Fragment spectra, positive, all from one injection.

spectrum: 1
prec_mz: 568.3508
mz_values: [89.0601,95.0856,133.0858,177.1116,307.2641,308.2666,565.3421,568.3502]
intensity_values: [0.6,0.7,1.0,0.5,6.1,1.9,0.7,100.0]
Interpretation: Fragments with one fitting formula: 133.0858 C6H13O3+, 95.0856 C7H11+, 89.0601 C4H9O2+. Possible markers: 133.0858 (polyethylene glycol unit). Eluted at 404 s.

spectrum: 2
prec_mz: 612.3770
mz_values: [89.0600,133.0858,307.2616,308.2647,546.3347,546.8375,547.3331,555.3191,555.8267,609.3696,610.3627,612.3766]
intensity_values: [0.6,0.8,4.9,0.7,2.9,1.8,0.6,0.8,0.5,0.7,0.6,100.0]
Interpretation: Fragments with one fitting formula: 133.0858 C6H13O3+, 89.0600 C4H9O2+. Possible markers: 133.0858 (polyethylene glycol unit). Eluted at 404 s.

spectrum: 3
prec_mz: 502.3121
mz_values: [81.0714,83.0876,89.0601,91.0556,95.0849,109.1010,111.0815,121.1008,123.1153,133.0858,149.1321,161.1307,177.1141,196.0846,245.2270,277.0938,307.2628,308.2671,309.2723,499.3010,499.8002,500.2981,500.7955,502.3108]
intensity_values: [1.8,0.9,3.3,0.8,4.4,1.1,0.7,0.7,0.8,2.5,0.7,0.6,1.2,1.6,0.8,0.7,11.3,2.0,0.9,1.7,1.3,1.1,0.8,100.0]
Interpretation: Fragments with one fitting formula: 149.1321 C11H17+, 133.0858 C6H13O3+, 121.1008 C9H13+, 109.1010 C8H13+, 95.0849 C7H11+, 89.0601 C4H9O2+. Possible markers: 133.0858 (polyethylene glycol unit), 89.0601 (polyethylene glycol unit). Eluted at 405 s.

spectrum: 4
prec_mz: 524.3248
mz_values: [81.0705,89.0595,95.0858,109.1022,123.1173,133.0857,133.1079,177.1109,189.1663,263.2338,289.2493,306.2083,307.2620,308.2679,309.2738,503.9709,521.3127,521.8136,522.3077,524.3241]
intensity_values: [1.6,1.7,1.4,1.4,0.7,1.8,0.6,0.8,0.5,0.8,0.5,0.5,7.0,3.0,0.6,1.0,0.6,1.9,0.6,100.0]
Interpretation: Fragments with one fitting formula: 133.0857 C6H13O3+, 95.0858 C7H11+, 89.0595 C4H9O2+. Possible markers: 133.0857 (polyethylene glycol unit), 89.0595 (polyethylene glycol unit). Eluted at 405 s.

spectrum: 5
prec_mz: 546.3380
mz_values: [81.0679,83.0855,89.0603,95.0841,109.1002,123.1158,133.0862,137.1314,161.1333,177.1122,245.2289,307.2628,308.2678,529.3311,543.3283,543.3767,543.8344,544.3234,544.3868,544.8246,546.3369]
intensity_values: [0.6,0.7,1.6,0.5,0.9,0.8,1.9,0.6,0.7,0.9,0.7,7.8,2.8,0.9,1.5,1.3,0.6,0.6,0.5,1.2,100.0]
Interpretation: Fragments with one fitting formula: 133.0862 C6H13O3+, 83.0855 C6H11+. Possible markers: 133.0862 (polyethylene glycol unit). Eluted at 405 s.

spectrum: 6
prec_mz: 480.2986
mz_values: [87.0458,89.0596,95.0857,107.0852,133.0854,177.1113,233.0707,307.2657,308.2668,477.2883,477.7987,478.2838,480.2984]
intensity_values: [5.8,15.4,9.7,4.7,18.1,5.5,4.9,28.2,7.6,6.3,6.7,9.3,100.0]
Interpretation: Fragments with one fitting formula: 133.0854 C6H13O3+, 107.0852 C8H11+, 95.0857 C7H11+, 89.0596 C4H9O2+. Possible markers: 133.0854 (polyethylene glycol unit), 89.0596 (polyethylene glycol unit). Eluted at 406 s.

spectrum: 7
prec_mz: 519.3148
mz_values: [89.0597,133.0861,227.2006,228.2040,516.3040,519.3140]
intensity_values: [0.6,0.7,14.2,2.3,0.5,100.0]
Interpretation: Fragments with one fitting formula: 133.0861 C6H13O3+. Candidate ion formulas, none certain: C26H47O10+ (70% of fragment height). Eluted at 412 s.

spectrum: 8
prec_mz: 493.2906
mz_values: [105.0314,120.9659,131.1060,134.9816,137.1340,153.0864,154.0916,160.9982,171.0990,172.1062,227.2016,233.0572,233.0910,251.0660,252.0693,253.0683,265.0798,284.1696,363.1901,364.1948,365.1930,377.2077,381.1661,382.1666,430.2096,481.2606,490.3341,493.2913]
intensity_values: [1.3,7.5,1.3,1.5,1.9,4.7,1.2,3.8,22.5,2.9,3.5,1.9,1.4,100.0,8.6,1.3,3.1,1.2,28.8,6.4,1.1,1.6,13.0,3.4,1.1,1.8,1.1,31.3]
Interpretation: C22H47NaO8P+; most likely C22H47O8P as [M+Na]+. No structure assigned. Eluted at 421 s.
Peak assignments: 493.2913 C22H47NaO8P+ precursor; 363.1901 C15H33NaO6P+ (C7H14O2 lost); 251.0660 C7H17NaO6P+; 171.0990 C7H16NaO3+

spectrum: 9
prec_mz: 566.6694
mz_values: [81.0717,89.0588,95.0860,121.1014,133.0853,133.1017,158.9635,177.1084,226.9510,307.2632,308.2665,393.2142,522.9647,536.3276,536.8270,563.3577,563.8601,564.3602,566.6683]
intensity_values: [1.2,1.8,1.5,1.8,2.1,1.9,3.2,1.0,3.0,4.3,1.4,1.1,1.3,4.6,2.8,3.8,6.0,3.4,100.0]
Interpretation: Fragments with one fitting formula: 121.1014 C9H13+, 95.0860 C7H11+. Eluted at 449 s.

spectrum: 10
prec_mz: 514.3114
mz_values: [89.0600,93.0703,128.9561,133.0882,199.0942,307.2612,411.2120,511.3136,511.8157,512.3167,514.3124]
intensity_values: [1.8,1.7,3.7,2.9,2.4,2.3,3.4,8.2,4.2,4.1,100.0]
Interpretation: Fragments with one fitting formula: 93.0703 C7H9+, 89.0600 C4H9O2+. Possible markers: 89.0600 (polyethylene glycol unit). Eluted at 450 s.

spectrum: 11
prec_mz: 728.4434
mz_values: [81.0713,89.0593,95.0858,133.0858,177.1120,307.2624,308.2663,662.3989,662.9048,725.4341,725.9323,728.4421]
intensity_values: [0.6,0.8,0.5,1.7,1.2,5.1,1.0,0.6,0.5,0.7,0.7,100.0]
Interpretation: Fragments with one fitting formula: 133.0858 C6H13O3+, 95.0858 C7H11+, 89.0593 C4H9O2+. Possible markers: 133.0858 (polyethylene glycol unit). Eluted at 451 s.

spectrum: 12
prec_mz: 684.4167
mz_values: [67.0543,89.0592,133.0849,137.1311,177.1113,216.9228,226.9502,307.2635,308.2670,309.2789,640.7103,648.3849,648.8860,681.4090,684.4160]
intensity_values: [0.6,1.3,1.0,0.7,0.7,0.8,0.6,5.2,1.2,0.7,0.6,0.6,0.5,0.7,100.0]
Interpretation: Fragments with one fitting formula: 89.0592 C4H9O2+, 67.0543 C5H7+. Possible markers: 89.0592 (polyethylene glycol unit). Eluted at 452 s.

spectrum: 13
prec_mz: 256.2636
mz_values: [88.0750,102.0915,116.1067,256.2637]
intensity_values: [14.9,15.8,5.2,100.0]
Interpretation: Likely Palmitamide, CCCCCCCCCCCCCCCC(N)=O or a close isomer (C16H33NO, [M+H]+). Class: Fatty Acyls. Eluted at 467 s.
Chance of each structure for C16H33NO [M+H]+: Palmitamide, CCCCCCCCCCCCCCCC(N)=O (77%); not listed (23%)
Peak assignments: 256.2637 C16H34NO+ precursor; 116.1067 C6H14NO+ (C10H20 lost); 102.0915 C5H12NO+ (C11H22 lost); 88.0750 C4H10NO+ (C12H24 lost)

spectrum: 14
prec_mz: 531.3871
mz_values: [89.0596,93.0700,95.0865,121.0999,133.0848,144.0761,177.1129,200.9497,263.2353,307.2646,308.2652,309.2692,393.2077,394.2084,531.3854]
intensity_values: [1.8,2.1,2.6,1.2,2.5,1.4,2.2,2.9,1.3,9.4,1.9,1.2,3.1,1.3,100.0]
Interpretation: Fragments with one fitting formula: 144.0761 C5H10N3O2+, 93.0700 C7H9+, 89.0596 C4H9O2+. Possible markers: 89.0596 (polyethylene glycol unit). Eluted at 470 s.

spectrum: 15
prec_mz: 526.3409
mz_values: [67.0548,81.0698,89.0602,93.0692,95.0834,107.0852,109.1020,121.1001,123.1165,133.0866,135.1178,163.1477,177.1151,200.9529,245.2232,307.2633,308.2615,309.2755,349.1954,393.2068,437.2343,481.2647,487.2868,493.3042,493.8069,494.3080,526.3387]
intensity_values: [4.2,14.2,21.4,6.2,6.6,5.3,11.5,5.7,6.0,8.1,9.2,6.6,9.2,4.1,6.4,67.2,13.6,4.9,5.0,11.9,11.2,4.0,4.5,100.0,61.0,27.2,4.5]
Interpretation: Fragments with one fitting formula: 163.1477 C12H19+, 123.1165 C9H15+, 107.0852 C8H11+, 93.0692 C7H9+, 81.0698 C6H9+. Eluted at 472 s.

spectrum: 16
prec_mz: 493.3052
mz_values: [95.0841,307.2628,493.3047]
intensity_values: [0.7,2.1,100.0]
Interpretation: Best ion formula, uncertain: C30H41N2O4+. Eluted at 472 s.
Peak assignments: 493.3047 C30H41N2O4+ precursor; 307.2628 C20H35O2+ (C10H6N2O2 lost)

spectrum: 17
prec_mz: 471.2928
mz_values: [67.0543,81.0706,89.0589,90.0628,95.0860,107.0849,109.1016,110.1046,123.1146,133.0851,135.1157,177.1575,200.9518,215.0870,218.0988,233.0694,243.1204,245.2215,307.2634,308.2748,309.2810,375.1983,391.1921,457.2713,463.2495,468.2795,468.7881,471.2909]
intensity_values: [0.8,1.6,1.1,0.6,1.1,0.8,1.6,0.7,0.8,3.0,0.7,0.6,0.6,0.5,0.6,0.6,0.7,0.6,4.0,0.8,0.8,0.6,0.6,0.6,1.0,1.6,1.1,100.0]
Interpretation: Fragments with one fitting formula: 109.1016 C8H13+, 107.0849 C8H11+, 95.0860 C7H11+, 67.0543 C5H7+. Eluted at 473 s.

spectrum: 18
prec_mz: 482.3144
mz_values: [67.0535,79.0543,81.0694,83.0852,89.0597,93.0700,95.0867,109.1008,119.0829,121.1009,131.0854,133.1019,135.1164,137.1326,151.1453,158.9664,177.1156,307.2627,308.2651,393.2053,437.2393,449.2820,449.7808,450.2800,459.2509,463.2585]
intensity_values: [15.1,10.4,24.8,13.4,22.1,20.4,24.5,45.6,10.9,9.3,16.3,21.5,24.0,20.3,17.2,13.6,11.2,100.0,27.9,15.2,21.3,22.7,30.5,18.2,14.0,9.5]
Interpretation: Fragments with one fitting formula: 137.1326 C10H17+, 135.1164 C10H15+, 131.0854 C10H11+, 121.1009 C9H13+, 109.1008 C8H13+, 93.0700 C7H9+, 89.0597 C4H9O2+, 83.0852 C6H11+, 81.0694 C6H9+, 79.0543 C6H7+, 67.0535 C5H7+. Possible markers: 89.0597 (polyethylene glycol unit). Eluted at 473 s.

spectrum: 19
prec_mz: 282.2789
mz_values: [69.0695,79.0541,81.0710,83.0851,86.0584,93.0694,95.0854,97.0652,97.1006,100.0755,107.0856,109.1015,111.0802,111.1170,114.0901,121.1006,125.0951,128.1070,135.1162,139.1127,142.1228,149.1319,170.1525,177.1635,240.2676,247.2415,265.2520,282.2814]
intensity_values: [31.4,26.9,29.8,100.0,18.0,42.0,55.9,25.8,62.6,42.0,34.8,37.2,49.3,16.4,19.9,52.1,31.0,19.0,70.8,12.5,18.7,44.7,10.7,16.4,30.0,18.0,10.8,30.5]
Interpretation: Tentatively the lipid FA 18:1 amide (C18H35NO, [M+H]+). Eluted at 476 s.
Peak assignments: 282.2814 C18H36NO+ precursor; 265.2520 C18H33O+ (NH3 lost); 247.2415 C18H31+ (H2O + NH3 lost); 240.2676 C16H34N+ (C2H2O lost); 149.1319 C11H17+ (C7H19NO lost); 142.1228 C8H16NO+ (C10H20 lost); 135.1162 C10H15+ (C8H21NO lost); 128.1070 C7H14NO+ (C11H22 lost); 125.0951 C8H13O+ (C10H23N lost); 121.1006 C9H13+ (C9H23NO lost); 111.1170 C8H15+ (C10H21NO lost); 111.0802 C7H11O+ (C11H25N lost); 109.1015 C8H13+ (C10H23NO lost); 107.0856 C8H11+ (C10H25NO lost); 100.0755 C5H10NO+ (C13H26 lost); 97.1006 C7H13+ (C11H23NO lost); 97.0652 C6H9O+ (C12H27N lost); 95.0854 C7H11+ (C11H25NO lost); 93.0694 C7H9+ (C11H27NO lost); 83.0851 C6H11+ (C12H25NO lost); 79.0541 C6H7+; 69.0695 C5H9+

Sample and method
Source given for the study: Marine Sediment
Mass spectrometer: impact
Extract: 50% methanol
Method: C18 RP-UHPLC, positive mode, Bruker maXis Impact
Material: marine reef sediment
Dataset: SEED Sediment Samples Dec 2018
